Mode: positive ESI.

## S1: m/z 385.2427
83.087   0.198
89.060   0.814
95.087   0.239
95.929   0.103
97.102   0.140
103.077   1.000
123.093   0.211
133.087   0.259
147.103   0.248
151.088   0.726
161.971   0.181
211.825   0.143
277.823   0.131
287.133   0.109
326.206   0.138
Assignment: [M+H]+ of C17H36O9; best candidate, uncertain: COCCOCCOCCOCCOCCOCCOCCOCCO. Class: Organooxygen compounds. A better scan would help confirm this. (p = 0.60). Observed at 8.7 min.
Peaks:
  83.087: C6H11+
  89.060: C4H9O2+
  95.087: C7H11+
  97.102: C7H13+
  103.077: C5H11O2+
  133.087: C6H13O3+
  147.103: C7H15O3+
  287.133: C10H23O9+ (loss of C7H14)
Structure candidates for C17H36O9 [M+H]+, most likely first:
  COCCOCCOCCOCCOCCOCCOCCOCCO (0.60)
  none of these (0.40)

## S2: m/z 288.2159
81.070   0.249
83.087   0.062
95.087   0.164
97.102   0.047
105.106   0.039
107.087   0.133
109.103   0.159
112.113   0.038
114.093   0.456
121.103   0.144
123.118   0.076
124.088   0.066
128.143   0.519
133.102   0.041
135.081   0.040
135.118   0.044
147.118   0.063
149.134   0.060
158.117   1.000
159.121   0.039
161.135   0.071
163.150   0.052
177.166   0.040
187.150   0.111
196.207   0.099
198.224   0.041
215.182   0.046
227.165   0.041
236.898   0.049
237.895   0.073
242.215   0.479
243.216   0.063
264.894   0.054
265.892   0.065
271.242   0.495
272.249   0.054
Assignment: Best ion formula, uncertain: C15H30NO4+. (p = 0.50). Observed at 8.7 min.
Peaks:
  81.070: C6H9+
  83.087: C6H11+
  95.087: C7H11+
  97.102: C7H13+
  107.087: C8H11+
  109.103: C8H13+
  114.093: C6H12NO+
  121.103: C9H13+
  123.118: C9H15+
  128.143: C8H18N+
  133.102: C10H13+
  135.118: C10H15+
  147.118: C11H15+
  149.134: C11H17+
  158.117: C8H16NO2+
  161.135: C12H17+
  163.150: C12H19+
  187.150: C14H19+
  196.207: C13H26N+ (loss of C2H4O4)
  198.224: C13H28N+ (loss of C2H2O4)
  227.165: C13H23O3+ (loss of C2H7NO)

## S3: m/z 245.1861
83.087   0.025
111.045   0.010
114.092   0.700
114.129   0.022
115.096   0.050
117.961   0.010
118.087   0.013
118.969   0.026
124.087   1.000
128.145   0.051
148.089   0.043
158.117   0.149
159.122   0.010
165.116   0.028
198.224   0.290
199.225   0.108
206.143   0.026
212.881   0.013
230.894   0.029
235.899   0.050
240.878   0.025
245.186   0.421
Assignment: By mass alone: 128.145 C8H18N+. Candidate ion formulas, none certain: C12H25N2O3+ (score 0.23, explains 63%). Observed at 8.8 min.

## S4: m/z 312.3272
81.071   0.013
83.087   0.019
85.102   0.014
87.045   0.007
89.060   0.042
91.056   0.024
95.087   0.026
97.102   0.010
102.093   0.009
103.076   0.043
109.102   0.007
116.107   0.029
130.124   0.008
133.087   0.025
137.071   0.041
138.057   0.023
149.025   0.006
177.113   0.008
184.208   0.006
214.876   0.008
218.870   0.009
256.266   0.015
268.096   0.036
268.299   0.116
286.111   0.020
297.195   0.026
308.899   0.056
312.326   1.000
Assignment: Ion C20H42NO+, likely [M+H]+ of C20H41NO; structure open. Observed at 8.9 min.

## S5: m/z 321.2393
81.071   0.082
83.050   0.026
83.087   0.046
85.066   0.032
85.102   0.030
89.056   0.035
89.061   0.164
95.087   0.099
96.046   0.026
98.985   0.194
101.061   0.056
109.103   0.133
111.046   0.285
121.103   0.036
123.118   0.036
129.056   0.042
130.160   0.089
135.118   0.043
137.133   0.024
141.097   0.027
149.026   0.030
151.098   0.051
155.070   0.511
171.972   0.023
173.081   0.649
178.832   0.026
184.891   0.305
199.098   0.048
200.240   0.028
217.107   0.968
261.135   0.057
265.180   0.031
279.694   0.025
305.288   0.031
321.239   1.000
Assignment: Best ion formula, uncertain: C18H34NaO3+. A better scan would help confirm this. Observed at 8.9 min.

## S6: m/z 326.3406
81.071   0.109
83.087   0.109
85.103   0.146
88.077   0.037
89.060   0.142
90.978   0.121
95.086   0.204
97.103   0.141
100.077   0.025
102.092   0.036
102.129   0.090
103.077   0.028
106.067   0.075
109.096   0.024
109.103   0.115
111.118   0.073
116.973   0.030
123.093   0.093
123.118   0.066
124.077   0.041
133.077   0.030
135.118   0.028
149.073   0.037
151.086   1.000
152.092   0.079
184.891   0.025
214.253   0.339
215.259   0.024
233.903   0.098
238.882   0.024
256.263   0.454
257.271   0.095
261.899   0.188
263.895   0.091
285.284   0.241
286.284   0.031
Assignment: The ion is C21H44NO+. Observed at 8.9 min.

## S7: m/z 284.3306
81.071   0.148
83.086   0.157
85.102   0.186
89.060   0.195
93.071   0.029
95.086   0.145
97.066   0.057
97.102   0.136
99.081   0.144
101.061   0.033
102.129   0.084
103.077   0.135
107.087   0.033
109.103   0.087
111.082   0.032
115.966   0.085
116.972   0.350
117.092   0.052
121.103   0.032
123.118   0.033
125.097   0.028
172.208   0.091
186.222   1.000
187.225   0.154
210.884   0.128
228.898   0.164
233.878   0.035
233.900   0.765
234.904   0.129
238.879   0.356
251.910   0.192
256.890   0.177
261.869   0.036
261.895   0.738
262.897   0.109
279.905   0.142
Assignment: By mass alone: 172.208 C11H26N+, 102.129 C6H16N+, 85.102 C6H13+, 83.086 C6H11+. Observed at 8.9 min.

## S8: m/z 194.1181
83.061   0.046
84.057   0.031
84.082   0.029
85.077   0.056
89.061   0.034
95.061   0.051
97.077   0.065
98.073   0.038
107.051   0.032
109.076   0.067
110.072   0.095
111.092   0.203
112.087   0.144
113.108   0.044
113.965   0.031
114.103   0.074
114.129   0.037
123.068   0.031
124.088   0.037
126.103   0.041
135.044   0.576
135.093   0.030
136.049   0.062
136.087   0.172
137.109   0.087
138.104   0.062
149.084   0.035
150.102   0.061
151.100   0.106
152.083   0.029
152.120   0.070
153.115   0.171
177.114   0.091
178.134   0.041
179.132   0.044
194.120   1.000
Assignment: Best ion formula, uncertain: C11H16NO2+. (p = 0.64). Observed at 8.9 min.
Peaks:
  84.082: C5H10N+
  107.051: C7H7O+ (loss of C4H9NO)
  135.044: C8H7O2+ (loss of C3H9N)
  194.120: C11H16NO2+ precursor

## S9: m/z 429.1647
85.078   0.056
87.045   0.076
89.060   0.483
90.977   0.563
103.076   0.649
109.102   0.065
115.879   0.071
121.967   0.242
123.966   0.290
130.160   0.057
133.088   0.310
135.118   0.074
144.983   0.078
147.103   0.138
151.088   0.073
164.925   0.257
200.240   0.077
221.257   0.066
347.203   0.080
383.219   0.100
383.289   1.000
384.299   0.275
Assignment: By mass alone: 135.118 C10H15+, 130.160 C8H20N+, 109.102 C8H13+, 89.060 C4H9O2+, 87.045 C4H7O2+, 85.078 C4H9N2+. Often a marker: 89.060 (polyethylene glycol unit); isomers are possible. Observed at 9.0 min.

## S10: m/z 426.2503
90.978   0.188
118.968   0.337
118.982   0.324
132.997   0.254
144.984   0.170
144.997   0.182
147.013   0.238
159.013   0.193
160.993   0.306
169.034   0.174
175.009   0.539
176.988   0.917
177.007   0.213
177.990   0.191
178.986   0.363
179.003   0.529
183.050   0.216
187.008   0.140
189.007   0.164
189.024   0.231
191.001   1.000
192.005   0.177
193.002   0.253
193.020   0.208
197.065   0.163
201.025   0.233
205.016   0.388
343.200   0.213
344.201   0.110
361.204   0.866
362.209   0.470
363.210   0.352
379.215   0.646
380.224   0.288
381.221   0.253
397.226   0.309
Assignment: Probably not a sample metabolite as such: calcium adduct ion, CaC17H39N4O4Na+. (p = 0.57). Observed at 9.0 min.

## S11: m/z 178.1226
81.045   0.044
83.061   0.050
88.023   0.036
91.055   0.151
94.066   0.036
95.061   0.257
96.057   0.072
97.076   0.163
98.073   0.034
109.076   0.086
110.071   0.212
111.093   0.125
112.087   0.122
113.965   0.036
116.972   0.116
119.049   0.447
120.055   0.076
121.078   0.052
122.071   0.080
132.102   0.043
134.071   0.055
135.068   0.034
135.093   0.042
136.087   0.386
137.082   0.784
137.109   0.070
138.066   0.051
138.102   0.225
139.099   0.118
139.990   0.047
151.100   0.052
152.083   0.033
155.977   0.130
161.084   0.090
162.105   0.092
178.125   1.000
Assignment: The ion is C11H16NO+. Observed at 9.0 min.

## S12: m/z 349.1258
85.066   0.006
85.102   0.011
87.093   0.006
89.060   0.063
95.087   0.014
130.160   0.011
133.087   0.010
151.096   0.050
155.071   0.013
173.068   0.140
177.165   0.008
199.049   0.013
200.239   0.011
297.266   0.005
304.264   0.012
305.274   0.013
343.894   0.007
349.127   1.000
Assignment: By mass alone: 130.160 C8H20N+, 95.087 C7H11+, 89.060 C4H9O2+, 85.102 C6H13+. Often a marker: 89.060 (polyethylene glycol unit); isomers are possible. Candidate ion formulas, none certain: C13H21N2O9+ (score 0.11, explains 78%). Observed at 9.0 min.

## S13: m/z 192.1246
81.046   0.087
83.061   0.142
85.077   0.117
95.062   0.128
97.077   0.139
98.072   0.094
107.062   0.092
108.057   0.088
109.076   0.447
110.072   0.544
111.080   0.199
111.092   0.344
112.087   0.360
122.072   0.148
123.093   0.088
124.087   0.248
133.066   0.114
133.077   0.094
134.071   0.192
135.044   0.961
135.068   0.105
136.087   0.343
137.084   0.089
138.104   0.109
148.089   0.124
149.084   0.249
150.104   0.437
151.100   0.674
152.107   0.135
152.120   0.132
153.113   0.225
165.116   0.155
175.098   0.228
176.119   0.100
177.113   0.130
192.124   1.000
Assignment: The ion is C9H14N5+. (p = 0.96). Observed at 9.0 min.
Peaks:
  81.046: C4H5N2+
  83.061: C4H7N2+
  85.077: C4H9N2+
  95.062: C5H7N2+ (loss of C4H7N3)
  97.077: C5H9N2+ (loss of C4H5N3)
  98.072: C4H8N3+ (loss of C5H6N2)
  107.062: C6H7N2+ (loss of C3H7N3)
  108.057: C5H6N3+ (loss of C4H8N2)
  109.076: C6H9N2+ (loss of C3H5N3)
  110.072: C5H8N3+ (loss of C4H6N2)
  111.092: C6H11N2+ (loss of C3H3N3)
  112.087: C5H10N3+ (loss of C4H4N2)
  122.072: C6H8N3+ (loss of C3H6N2)
  123.093: C7H11N2+ (loss of C2H3N3)
  124.087: C6H10N3+ (loss of C3H4N2)
  133.077: C8H9N2+ (loss of CH5N3)
  134.071: C7H8N3+ (loss of C2H6N2)
  135.068: C6H7N4+ (loss of C3H7N)
  136.087: C7H10N3+ (loss of C2H4N2)
  137.084: C6H9N4+ (loss of C3H5N)
  138.104: C7H12N3+ (loss of C2H2N2)
  148.089: C8H10N3+ (loss of CH4N2)
  149.084: C7H9N4+ (loss of C2H5N)
  150.104: C8H12N3+ (loss of CH2N2)
  151.100: C7H11N4+ (loss of C2H3N)
  152.120: C8H14N3+ (loss of CN2)
  153.113: C7H13N4+ (loss of C2HN)
  165.116: C8H13N4+ (loss of HCN)
  175.098: C9H11N4+ (loss of NH3)
  192.124: C9H14N5+ precursor

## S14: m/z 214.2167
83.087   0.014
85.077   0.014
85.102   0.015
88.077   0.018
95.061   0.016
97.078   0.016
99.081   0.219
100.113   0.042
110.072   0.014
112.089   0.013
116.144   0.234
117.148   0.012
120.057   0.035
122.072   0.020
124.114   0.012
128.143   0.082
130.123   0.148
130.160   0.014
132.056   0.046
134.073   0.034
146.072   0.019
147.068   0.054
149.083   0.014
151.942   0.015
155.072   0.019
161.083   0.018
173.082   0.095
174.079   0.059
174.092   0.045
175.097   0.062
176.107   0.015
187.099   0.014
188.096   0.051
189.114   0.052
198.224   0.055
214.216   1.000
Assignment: Ion C13H28NO+, likely [M+H]+ of C13H27NO; structure open. A better scan would help confirm this. (p = 0.87). Observed at 9.0 min.
Peaks:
  83.087: C6H11+
  85.102: C6H13+
  88.077: C4H10NO+
  99.081: C6H11O+
  100.113: C6H14N+
  116.144: C7H18N+ (loss of C6H10O)
  128.143: C8H18N+ (loss of C5H10O)
  130.123: C7H16NO+ (loss of C6H12)
  130.160: C8H20N+ (loss of C5H8O)
  214.216: C13H28NO+ precursor

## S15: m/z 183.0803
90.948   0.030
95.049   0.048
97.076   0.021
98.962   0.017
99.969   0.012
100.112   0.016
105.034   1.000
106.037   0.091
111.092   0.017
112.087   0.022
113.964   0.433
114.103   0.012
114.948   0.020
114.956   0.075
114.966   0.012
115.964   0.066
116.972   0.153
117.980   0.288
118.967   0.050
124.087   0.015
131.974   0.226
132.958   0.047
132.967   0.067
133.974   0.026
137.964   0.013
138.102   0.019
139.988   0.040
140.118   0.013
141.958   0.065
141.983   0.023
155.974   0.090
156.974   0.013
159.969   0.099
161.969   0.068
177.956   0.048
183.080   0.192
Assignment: Best ion formula, uncertain: C11H12NaO+. This ion alone may not settle the call. Observed at 9.0 min.

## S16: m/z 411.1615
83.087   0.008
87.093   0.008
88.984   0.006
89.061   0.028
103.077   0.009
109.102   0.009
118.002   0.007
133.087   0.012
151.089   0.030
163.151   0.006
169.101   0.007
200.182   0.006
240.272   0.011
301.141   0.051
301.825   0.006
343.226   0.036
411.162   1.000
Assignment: Ion C18H28NaO9+, likely [M+Na]+ of C18H28O9; structure open. This ion alone may not settle the call. (p = 0.79). Observed at 9.0 min.
Peaks:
  83.087: C6H11+
  88.984: H2NaO4+
  89.061: C4H9O2+
  103.077: C5H11O2+
  109.102: C8H13+
  133.087: C6H13O3+
  169.101: C13H13+
  301.141: C16H22NaO4+
  411.162: C18H28NaO9+ precursor

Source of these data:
Instrument: Q Exactive
Preparation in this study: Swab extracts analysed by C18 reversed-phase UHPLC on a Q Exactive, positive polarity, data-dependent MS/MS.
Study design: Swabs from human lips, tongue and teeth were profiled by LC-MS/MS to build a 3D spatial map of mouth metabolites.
Method: C18 RP-UHPLC, Q Exactive, positive mode
Run type: standard
Title: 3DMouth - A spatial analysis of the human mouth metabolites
Tags: Human, Swab, Mouth, Teeth
